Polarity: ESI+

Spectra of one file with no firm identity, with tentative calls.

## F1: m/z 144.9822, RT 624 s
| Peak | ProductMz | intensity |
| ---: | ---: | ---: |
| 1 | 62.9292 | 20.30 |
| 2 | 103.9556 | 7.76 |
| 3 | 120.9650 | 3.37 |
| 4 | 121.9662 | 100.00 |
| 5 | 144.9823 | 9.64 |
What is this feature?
Likely inorganic or metal-containing ion. Confidence 0.80.

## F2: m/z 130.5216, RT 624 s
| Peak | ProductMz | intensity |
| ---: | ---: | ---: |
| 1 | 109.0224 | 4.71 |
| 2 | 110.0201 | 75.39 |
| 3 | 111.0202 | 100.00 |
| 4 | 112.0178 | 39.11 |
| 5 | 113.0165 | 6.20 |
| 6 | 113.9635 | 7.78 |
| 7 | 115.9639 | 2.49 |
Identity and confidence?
Likely inorganic or metal-containing ion. This scan alone may not settle the call. Confidence 0.78.

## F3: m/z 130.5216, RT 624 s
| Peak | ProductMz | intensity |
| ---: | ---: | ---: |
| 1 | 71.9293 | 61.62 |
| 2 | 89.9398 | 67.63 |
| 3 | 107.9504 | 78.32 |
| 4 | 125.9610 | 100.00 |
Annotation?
Likely inorganic or metal-containing ion. Confidence 0.80.
